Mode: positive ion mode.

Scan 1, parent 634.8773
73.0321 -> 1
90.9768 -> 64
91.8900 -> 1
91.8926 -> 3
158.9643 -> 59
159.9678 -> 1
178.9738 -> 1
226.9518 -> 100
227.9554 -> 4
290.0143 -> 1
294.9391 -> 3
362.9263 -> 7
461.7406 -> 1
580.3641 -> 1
Likely inorganic or metal-containing ion. Observed at 8.2 min.

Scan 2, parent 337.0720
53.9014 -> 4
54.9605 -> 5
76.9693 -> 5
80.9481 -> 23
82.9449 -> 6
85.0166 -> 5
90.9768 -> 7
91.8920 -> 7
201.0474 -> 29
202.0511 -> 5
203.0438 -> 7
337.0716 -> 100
Likely inorganic or metal-containing ion. Observed at 4.2 min.

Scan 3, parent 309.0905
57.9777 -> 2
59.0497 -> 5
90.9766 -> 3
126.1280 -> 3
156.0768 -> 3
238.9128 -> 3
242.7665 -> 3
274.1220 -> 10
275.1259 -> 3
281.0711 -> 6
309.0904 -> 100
Tentatively alprazolam, Cc1nnc2n1-c1ccc(Cl)cc1C(c1ccccc1)=NC2 (C17H13ClN4, [M+H]+). Observed at 3.9 min.

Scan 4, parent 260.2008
51.9220 -> 4
58.0657 -> 100 C3H8N+ dimethyliminium
65.0776 -> 4
71.0495 -> 7 C4H7O+
74.0070 -> 4
90.9768 -> 13
91.8925 -> 6
121.0652 -> 7 C8H9O+
145.0656 -> 4 C10H9O+
147.0808 -> 14 C10H11O+
168.9031 -> 5
215.1436 -> 9 C15H19O+ (loss of C2H7N)
260.2013 -> 9 precursor
Likely Venlafaxine, COc1ccc(C(CN(C)C)C2(O)CCCCC2)cc1 (C17H27NO2, [M+H-H2O]+). Observed at 3.1 min.
Chance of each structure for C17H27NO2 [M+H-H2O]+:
- 0.75 Venlafaxine, COc1ccc(C(CN(C)C)C2(O)CCCCC2)cc1
- 0.07 COc1cccc(C2(O)CCC(C)CC2CN(C)C)c1
- 0.18 other

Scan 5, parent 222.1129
58.0657 -> 29 C3H8N+
59.9994 -> 3
60.0813 -> 18 C3H10N+
72.9375 -> 4
79.0546 -> 25 C6H7+
84.9600 -> 4
90.9480 -> 3
90.9770 -> 5
91.0544 -> 12 C7H7+
93.0701 -> 82 C7H9+
94.0734 -> 7
97.9552 -> 3
107.0142 -> 3
113.9640 -> 33
119.0494 -> 7 C8H7O+
121.0651 -> 56 C8H9O+
122.0685 -> 5
127.0394 -> 3
131.9747 -> 6
137.9646 -> 4
140.9196 -> 3
141.9590 -> 27
143.9968 -> 8
155.9751 -> 13
156.9829 -> 8
159.9694 -> 18
162.0074 -> 6
165.0550 -> 100 C9H9O3+ (loss of C3H7N)
166.0583 -> 10
174.9936 -> 5
177.8453 -> 4
177.9570 -> 11
182.9862 -> 4
183.0925 -> 4
200.9731 -> 15
Ion C12H16NO3+, likely [M+H]+ of C12H15NO3; structure open. Observed at 2.9 min.

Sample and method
Organism: Homo sapiens
Instrument: Q Exactive
Material: serum
Data set: U19 T1000 Serum Untargeted Metabolomics
